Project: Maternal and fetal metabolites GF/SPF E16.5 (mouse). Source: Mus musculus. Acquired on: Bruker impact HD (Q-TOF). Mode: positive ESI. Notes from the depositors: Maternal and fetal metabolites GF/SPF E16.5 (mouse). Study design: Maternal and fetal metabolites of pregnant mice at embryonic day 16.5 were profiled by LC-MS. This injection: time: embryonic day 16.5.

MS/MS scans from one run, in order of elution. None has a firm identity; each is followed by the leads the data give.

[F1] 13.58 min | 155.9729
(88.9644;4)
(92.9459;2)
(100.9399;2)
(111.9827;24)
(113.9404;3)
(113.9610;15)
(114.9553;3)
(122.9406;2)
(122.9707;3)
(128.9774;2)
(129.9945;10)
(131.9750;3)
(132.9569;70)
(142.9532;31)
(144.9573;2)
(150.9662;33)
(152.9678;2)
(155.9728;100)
Likely inorganic or metal-containing ion. (p = 0.80)

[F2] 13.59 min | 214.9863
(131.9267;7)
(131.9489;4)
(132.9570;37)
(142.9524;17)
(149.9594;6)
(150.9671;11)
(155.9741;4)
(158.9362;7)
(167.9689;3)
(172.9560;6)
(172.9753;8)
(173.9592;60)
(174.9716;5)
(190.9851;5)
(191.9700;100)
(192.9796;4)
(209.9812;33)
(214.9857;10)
Likely inorganic or metal-containing ion. (p = 0.80)

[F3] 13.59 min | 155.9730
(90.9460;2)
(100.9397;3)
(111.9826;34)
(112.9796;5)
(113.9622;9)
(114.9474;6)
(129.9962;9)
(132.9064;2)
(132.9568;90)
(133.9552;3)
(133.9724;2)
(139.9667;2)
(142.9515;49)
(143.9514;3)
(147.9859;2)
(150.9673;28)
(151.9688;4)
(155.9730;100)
Likely inorganic or metal-containing ion. (p = 0.80)

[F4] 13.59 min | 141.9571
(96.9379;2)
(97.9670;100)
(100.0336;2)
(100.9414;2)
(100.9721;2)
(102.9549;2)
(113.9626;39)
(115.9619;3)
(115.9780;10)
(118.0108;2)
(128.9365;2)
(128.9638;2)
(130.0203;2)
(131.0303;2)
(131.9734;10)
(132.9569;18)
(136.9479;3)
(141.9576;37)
Likely inorganic or metal-containing ion. (p = 0.80)

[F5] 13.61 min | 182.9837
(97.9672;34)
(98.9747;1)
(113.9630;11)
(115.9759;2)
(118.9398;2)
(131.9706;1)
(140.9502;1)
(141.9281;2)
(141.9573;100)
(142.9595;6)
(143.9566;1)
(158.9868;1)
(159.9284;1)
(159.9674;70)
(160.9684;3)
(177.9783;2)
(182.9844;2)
Likely inorganic or metal-containing ion. (p = 0.80)

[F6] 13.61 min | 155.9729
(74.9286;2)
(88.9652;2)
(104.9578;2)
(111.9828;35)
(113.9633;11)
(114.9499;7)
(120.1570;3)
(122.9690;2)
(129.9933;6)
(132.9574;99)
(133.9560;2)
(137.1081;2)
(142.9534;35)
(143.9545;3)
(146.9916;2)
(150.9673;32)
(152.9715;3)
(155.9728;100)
Likely inorganic or metal-containing ion. (p = 0.80)

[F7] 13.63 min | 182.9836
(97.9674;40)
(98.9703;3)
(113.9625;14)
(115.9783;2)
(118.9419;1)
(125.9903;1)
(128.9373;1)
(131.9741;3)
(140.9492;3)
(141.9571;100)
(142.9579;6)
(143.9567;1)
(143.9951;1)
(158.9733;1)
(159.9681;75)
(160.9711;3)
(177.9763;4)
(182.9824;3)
Likely inorganic or metal-containing ion. (p = 0.80)

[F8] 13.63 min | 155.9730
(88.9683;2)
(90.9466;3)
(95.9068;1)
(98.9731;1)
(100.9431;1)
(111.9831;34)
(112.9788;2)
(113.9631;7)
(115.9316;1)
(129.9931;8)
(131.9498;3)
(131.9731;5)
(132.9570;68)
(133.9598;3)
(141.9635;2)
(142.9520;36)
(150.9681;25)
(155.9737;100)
Likely inorganic or metal-containing ion. (p = 0.80)

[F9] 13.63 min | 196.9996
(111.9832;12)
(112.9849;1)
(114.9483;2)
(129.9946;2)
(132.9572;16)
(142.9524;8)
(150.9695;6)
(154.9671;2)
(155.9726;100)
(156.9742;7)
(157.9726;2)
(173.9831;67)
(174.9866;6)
Likely inorganic or metal-containing ion. (p = 0.80)

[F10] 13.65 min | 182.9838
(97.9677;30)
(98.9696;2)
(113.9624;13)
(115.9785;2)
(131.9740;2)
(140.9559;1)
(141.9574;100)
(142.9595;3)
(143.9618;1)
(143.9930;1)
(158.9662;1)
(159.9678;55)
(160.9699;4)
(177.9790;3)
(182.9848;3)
Likely inorganic or metal-containing ion. (p = 0.80)

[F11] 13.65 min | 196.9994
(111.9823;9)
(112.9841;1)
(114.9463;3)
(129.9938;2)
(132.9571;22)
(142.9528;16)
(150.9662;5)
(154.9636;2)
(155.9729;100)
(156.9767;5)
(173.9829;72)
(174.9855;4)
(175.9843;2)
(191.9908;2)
Likely inorganic or metal-containing ion. (p = 0.80)

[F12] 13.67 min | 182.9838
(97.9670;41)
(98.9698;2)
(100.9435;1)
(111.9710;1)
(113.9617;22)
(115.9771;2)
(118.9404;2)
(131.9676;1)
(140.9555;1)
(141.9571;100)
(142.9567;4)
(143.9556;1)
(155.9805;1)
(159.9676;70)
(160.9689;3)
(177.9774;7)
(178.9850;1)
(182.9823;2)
Likely inorganic or metal-containing ion. (p = 0.80)

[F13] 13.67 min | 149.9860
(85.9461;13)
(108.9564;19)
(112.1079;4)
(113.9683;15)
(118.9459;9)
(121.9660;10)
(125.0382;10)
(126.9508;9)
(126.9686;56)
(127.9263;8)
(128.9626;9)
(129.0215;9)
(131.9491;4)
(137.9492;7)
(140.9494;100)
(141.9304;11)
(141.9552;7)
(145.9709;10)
Likely inorganic or metal-containing ion. A better scan would help confirm this. (p = 0.73)

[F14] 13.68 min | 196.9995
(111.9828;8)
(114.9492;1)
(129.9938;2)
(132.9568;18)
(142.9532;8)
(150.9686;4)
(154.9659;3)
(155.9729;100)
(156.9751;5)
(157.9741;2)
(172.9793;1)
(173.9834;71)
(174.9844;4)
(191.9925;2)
Likely inorganic or metal-containing ion. (p = 0.80)

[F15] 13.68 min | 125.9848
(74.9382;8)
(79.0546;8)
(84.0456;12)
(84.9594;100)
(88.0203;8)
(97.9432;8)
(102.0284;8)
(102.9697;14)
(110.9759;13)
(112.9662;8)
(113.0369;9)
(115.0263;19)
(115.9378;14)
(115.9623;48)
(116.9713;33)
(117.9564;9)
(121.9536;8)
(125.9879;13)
Likely inorganic or metal-containing ion. (p = 0.80)

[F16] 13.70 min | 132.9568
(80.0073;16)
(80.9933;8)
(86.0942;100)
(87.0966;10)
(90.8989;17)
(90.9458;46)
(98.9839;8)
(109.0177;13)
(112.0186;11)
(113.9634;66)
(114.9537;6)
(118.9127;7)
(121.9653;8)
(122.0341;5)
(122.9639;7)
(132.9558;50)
Reads as iron adduct ion (FeC2H5O3+). (p = 0.97)

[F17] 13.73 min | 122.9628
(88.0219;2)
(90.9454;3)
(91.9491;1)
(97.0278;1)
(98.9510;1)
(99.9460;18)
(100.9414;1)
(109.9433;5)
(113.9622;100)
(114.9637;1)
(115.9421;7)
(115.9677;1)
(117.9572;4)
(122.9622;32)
Likely inorganic or metal-containing ion. (p = 0.80)

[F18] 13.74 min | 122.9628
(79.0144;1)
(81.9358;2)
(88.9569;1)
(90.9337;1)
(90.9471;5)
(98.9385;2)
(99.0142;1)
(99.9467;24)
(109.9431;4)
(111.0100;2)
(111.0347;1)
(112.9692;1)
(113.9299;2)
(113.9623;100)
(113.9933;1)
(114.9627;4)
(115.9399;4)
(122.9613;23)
Likely inorganic or metal-containing ion. (p = 0.80)

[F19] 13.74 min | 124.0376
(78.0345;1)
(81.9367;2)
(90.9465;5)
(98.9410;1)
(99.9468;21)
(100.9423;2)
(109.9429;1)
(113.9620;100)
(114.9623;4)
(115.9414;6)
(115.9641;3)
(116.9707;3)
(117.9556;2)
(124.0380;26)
Likely inorganic or metal-containing ion. (p = 0.80)

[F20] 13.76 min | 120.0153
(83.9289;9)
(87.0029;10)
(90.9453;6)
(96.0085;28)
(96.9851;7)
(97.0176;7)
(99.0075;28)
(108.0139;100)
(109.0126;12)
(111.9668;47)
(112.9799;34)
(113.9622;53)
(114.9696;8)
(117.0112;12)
No confident formula. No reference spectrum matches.

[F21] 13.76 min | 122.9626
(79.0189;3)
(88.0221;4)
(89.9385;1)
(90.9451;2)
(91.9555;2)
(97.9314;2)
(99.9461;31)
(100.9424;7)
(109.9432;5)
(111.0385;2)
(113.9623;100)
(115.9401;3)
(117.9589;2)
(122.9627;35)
Likely inorganic or metal-containing ion. (p = 0.80)

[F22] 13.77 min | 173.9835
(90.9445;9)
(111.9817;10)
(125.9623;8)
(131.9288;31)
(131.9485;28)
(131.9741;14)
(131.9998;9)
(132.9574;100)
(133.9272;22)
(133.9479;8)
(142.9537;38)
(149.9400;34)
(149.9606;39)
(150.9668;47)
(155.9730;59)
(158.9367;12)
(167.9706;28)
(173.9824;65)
Likely inorganic or metal-containing ion. (p = 0.80)

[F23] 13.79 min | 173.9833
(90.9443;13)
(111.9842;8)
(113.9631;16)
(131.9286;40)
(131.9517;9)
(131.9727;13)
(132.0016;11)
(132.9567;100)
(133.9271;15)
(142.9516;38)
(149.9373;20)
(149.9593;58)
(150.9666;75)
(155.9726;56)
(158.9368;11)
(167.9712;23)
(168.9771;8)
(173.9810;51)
Likely inorganic or metal-containing ion. (p = 0.80)

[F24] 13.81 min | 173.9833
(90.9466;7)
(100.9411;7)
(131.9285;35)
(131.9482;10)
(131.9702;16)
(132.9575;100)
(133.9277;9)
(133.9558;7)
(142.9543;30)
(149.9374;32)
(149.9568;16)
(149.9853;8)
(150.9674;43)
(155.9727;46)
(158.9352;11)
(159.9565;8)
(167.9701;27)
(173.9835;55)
Likely inorganic or metal-containing ion. (p = 0.80)

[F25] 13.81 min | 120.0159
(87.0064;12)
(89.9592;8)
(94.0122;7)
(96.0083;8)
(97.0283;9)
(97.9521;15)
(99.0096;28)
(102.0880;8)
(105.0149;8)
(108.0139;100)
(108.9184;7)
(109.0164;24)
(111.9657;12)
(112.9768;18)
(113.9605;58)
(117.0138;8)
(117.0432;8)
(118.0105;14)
No confident formula. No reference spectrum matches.
